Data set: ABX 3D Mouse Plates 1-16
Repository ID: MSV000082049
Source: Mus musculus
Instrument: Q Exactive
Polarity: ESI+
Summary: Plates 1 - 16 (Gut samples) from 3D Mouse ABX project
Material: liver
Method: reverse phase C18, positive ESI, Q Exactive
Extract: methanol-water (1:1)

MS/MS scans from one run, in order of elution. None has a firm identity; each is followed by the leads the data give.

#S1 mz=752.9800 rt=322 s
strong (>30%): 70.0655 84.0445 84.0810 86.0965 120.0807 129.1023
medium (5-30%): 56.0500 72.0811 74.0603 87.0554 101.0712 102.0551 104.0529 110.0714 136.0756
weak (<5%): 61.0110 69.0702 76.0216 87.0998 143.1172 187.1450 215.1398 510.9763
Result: Low-mass fragments fit 136.0756 C8H10NO+, 129.1023 C6H13N2O+, 120.0807 C8H10N+, 110.0714 C5H8N3+, 102.0551 C4H8NO2+, 101.0712 C4H9N2O+, 87.0554 C3H7N2O+, 86.0965 C5H12N+, 84.0810 C5H10N+, 84.0445 C4H6NO+, 74.0603 C3H8NO+, 72.0811 C4H10N+, 70.0655 C4H8N+, 56.0500 C3H6N+. Formula: undetermined. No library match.

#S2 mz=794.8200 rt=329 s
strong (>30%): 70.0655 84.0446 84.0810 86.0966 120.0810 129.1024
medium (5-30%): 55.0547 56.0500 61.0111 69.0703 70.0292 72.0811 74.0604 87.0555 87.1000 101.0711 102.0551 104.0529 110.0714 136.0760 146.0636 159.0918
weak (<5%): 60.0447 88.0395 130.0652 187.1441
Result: Low-mass fragments fit 159.0918 C10H11N2+, 136.0760 C8H10NO+, 129.1024 C6H13N2O+, 120.0810 C8H10N+, 110.0714 C5H8N3+, 102.0551 C4H8NO2+, 101.0711 C4H9N2O+, 87.0555 C3H7N2O+, 86.0966 C5H12N+, 84.0810 C5H10N+, 84.0446 C4H6NO+, 74.0604 C3H8NO+, 72.0811 C4H10N+, 70.0655 C4H8N+, 70.0292 C3H4NO+, 69.0703 C5H9+, 56.0500 C3H6N+, 55.0547 C4H7+. Formula: undetermined. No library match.

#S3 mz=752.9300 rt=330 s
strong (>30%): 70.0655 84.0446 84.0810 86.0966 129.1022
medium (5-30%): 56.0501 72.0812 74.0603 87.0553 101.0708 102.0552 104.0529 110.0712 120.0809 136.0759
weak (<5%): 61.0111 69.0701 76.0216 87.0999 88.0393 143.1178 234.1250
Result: Low-mass fragments fit 136.0759 C8H10NO+, 129.1022 C6H13N2O+, 120.0809 C8H10N+, 110.0712 C5H8N3+, 102.0552 C4H8NO2+, 101.0708 C4H9N2O+, 87.0553 C3H7N2O+, 86.0966 C5H12N+, 84.0810 C5H10N+, 84.0446 C4H6NO+, 74.0603 C3H8NO+, 72.0812 C4H10N+, 70.0655 C4H8N+, 56.0501 C3H6N+. Formula: undetermined. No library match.

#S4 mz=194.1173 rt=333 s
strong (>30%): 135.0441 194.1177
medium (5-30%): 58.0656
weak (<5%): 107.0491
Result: [M]+ of C11H16NO2; best candidate, uncertain: (4-carboxyphenyl)methyl-trimethylazanium, C[N+](C)(C)Cc1ccc(C(=O)O)cc1. Estimated probability 0.58.
Peak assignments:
m/z 58.0656 C3H8N+
m/z 107.0491 C7H7O+ (loss of C4H9NO)
m/z 135.0441 C8H7O2+ (loss of C3H9N)
m/z 194.1177 precursor
Candidates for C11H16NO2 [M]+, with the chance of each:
(4-carboxyphenyl)methyl-trimethylazanium, C[N+](C)(C)Cc1ccc(C(=O)O)cc1, p=58%
(3-carboxyphenyl)methyl-trimethylazanium, C[N+](C)(C)Cc1cccc(C(=O)O)c1, p=6%
none of these, p=36%

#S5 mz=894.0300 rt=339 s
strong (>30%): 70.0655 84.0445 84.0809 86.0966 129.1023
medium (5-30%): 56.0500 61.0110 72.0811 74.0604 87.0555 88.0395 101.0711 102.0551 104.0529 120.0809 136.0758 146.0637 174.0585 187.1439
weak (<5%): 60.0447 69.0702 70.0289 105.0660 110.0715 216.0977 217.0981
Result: Low-mass fragments fit 136.0758 C8H10NO+, 129.1023 C6H13N2O+, 120.0809 C8H10N+, 102.0551 C4H8NO2+, 101.0711 C4H9N2O+, 88.0395 C3H6NO2+, 87.0555 C3H7N2O+, 86.0966 C5H12N+, 84.0809 C5H10N+, 84.0445 C4H6NO+, 74.0604 C3H8NO+, 72.0811 C4H10N+, 70.0655 C4H8N+, 56.0500 C3H6N+. Formula: undetermined. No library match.

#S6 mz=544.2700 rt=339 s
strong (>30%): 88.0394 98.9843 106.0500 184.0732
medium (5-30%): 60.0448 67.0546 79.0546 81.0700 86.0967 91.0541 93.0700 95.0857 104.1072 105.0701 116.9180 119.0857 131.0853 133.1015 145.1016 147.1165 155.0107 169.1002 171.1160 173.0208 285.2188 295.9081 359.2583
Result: Likely the lipid LPS 20:5 (C26H42NO9P, [M+H]+). Estimated probability 0.70.
Peak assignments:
m/z 60.0448 C2H6NO+
m/z 67.0546 C5H7+
m/z 79.0546 C6H7+
m/z 81.0700 C6H9+
m/z 86.0967 C5H12N+
m/z 88.0394 C3H6NO2+
m/z 91.0541 C7H7+
m/z 93.0700 C7H9+
m/z 95.0857 C7H11+
m/z 98.9843 H4O4P+
m/z 104.1072 C5H14NO+
m/z 105.0701 C8H9+
m/z 106.0500 C3H8NO3+
m/z 119.0857 C9H11+
m/z 131.0853 C10H11+
m/z 133.1015 C10H13+
m/z 145.1016 C11H13+
m/z 147.1165 C11H15+
m/z 155.0107 C3H8O5P+
m/z 171.1160 C13H15+
m/z 173.0208 C3H10O6P+
m/z 184.0732 C5H15NO4P+
m/z 359.2583 C23H35O3+

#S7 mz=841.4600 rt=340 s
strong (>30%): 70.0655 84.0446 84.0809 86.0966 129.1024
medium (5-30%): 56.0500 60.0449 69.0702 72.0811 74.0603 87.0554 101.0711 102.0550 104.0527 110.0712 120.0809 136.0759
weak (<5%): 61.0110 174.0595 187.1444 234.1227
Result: Low-mass fragments fit 136.0759 C8H10NO+, 129.1024 C6H13N2O+, 120.0809 C8H10N+, 110.0712 C5H8N3+, 102.0550 C4H8NO2+, 101.0711 C4H9N2O+, 87.0554 C3H7N2O+, 86.0966 C5H12N+, 84.0809 C5H10N+, 84.0446 C4H6NO+, 74.0603 C3H8NO+, 72.0811 C4H10N+, 70.0655 C4H8N+, 69.0702 C5H9+, 60.0449 C2H6NO+, 56.0500 C3H6N+. Formula: undetermined. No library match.

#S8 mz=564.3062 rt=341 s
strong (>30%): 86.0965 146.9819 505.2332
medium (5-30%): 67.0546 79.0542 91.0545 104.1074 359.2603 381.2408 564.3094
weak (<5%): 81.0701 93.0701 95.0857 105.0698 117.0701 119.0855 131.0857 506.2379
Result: Likely the lipid LPC 20:5 (C28H48NO7P, [M+Na]+). Estimated probability 0.81.
Peak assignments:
m/z 67.0546 C5H7+
m/z 79.0542 C6H7+
m/z 86.0965 C5H12N+
m/z 91.0545 C7H7+
m/z 95.0857 C7H11+
m/z 104.1074 C5H14NO+
m/z 117.0701 C9H9+
m/z 119.0855 C9H11+
m/z 131.0857 C10H11+
m/z 146.9819 C2H5NaO4P+
m/z 505.2332 C25H39NaO7P+ (loss of C3H9N)
m/z 564.3094 precursor

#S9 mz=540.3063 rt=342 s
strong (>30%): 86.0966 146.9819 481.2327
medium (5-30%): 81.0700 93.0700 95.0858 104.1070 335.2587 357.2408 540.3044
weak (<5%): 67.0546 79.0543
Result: Tentatively the lipid LPC 18:3 (C26H48NO7P, [M+Na]+). Estimated probability 0.64.
Peak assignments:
m/z 67.0546 C5H7+
m/z 79.0543 C6H7+
m/z 81.0700 C6H9+
m/z 86.0966 C5H12N+
m/z 93.0700 C7H9+
m/z 95.0858 C7H11+
m/z 104.1070 C5H14NO+
m/z 146.9819 C2H5NaO4P+
m/z 335.2587 C21H35O3+
m/z 481.2327 C23H39NaO7P+ (loss of C3H9N)
m/z 540.3044 precursor

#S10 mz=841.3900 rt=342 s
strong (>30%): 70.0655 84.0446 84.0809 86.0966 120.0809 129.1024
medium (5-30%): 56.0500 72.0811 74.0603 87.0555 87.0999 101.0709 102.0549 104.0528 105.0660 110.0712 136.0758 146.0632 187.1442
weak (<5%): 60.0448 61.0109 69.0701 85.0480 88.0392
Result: Low-mass fragments fit 136.0758 C8H10NO+, 129.1024 C6H13N2O+, 120.0809 C8H10N+, 110.0712 C5H8N3+, 105.0660 C3H9N2O2+, 102.0549 C4H8NO2+, 101.0709 C4H9N2O+, 87.0555 C3H7N2O+, 86.0966 C5H12N+, 84.0809 C5H10N+, 84.0446 C4H6NO+, 74.0603 C3H8NO+, 72.0811 C4H10N+, 70.0655 C4H8N+, 56.0500 C3H6N+. Formula: undetermined. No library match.

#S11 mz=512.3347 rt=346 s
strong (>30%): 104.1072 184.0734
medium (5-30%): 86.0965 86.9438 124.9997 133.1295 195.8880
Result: Tentatively the lipid LPC 16:0;O (C24H50NO8P, [M+H]+). Estimated probability 0.98.
Peak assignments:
m/z 86.0965 C5H12N+
m/z 104.1072 C5H14NO+
m/z 124.9997 C2H6O4P+
m/z 184.0734 C5H15NO4P+

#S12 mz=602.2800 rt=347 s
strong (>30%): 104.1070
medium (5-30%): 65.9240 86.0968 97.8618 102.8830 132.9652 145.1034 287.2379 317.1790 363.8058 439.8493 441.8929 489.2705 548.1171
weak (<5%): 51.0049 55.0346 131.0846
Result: Low-mass fragments fit 104.1070 C5H14NO+, 86.0968 C5H12N+. Formula candidates: C28H44NO13+ (46% of fragment height). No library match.

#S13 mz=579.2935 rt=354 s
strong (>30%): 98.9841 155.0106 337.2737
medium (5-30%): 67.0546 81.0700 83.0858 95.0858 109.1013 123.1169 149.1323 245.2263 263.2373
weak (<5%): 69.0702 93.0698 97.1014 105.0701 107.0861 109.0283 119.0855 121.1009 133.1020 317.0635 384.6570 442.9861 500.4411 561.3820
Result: Ion formula probably C27H48O11P+. Class: Glycerophospholipids. Estimated probability 0.81.
Peak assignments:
m/z 67.0546 C5H7+
m/z 81.0700 C6H9+
m/z 83.0858 C6H11+
m/z 93.0698 C7H9+
m/z 95.0858 C7H11+
m/z 98.9841 H4O4P+
m/z 105.0701 C8H9+
m/z 109.0283 C6H5O2+
m/z 109.1013 C8H13+
m/z 123.1169 C9H15+
m/z 149.1323 C11H17+
m/z 155.0106 C3H8O5P+
m/z 245.2263 C18H29+
m/z 263.2373 C18H31O+
m/z 317.0635 C9H18O10P+
m/z 337.2737 C21H37O3+

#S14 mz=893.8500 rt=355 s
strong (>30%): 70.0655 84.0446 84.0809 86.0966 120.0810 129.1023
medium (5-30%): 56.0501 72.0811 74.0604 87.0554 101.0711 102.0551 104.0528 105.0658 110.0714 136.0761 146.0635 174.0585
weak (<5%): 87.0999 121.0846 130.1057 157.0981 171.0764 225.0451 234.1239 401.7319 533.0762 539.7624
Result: Low-mass fragments fit 136.0761 C8H10NO+, 129.1023 C6H13N2O+, 120.0810 C8H10N+, 110.0714 C5H8N3+, 105.0658 C3H9N2O2+, 102.0551 C4H8NO2+, 101.0711 C4H9N2O+, 87.0554 C3H7N2O+, 86.0966 C5H12N+, 84.0809 C5H10N+, 84.0446 C4H6NO+, 74.0604 C3H8NO+, 72.0811 C4H10N+, 70.0655 C4H8N+, 56.0501 C3H6N+. Formula: undetermined. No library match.

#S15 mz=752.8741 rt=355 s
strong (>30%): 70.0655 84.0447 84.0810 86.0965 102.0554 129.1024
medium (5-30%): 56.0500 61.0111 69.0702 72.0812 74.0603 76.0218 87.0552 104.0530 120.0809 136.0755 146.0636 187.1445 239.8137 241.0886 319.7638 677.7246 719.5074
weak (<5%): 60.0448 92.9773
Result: Low-mass fragments fit 136.0755 C8H10NO+, 129.1024 C6H13N2O+, 120.0809 C8H10N+, 102.0554 C4H8NO2+, 87.0552 C3H7N2O+, 86.0965 C5H12N+, 84.0810 C5H10N+, 84.0447 C4H6NO+, 74.0603 C3H8NO+, 72.0812 C4H10N+, 70.0655 C4H8N+, 69.0702 C5H9+, 56.0500 C3H6N+. Formula: undetermined. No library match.

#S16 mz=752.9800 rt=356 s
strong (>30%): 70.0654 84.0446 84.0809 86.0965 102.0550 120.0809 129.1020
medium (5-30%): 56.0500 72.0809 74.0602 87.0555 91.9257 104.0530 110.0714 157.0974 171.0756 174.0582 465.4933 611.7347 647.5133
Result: Low-mass fragments fit 157.0974 C7H13N2O2+, 129.1020 C6H13N2O+, 120.0809 C8H10N+, 110.0714 C5H8N3+, 102.0550 C4H8NO2+, 87.0555 C3H7N2O+, 86.0965 C5H12N+, 84.0809 C5H10N+, 84.0446 C4H6NO+, 74.0602 C3H8NO+, 72.0809 C4H10N+, 70.0654 C4H8N+, 56.0500 C3H6N+. Formula: undetermined. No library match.

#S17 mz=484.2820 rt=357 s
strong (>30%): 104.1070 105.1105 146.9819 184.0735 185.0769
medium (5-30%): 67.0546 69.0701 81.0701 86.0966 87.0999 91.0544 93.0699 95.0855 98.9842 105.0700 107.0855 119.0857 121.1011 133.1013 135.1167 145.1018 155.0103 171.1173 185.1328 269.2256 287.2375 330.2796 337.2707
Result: Low-mass fragments fit 171.1173 C13H15+, 145.1018 C11H13+, 135.1167 C10H15+, 133.1013 C10H13+, 121.1011 C9H13+, 119.0857 C9H11+, 107.0855 C8H11+, 105.0700 C8H9+, 104.1070 C5H14NO+, 95.0855 C7H11+, 93.0699 C7H9+, 91.0544 C7H7+, 86.0966 C5H12N+, 81.0701 C6H9+, 69.0701 C5H9+, 67.0546 C5H7+. Formula: undetermined. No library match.

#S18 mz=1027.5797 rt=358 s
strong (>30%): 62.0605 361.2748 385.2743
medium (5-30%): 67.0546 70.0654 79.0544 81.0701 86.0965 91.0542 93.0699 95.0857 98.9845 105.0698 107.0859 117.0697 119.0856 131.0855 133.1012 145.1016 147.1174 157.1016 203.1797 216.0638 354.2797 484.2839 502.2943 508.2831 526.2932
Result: Low-mass fragments fit 157.1016 C12H13+, 147.1174 C11H15+, 145.1016 C11H13+, 133.1012 C10H13+, 131.0855 C10H11+, 119.0856 C9H11+, 117.0697 C9H9+, 107.0859 C8H11+, 105.0698 C8H9+, 95.0857 C7H11+, 93.0699 C7H9+, 91.0542 C7H7+, 86.0965 C5H12N+, 81.0701 C6H9+, 79.0544 C6H7+, 70.0654 C4H8N+, 67.0546 C5H7+, 62.0605 C2H8NO+. Formula: undetermined. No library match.

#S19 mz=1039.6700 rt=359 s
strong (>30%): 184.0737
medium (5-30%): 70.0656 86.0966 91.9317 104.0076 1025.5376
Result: Ion formula probably C52H101N2O14P2+. Estimated probability 0.75.
Peak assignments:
m/z 70.0656 C4H8N+
m/z 86.0966 C5H12N+
m/z 184.0737 C5H15NO4P+
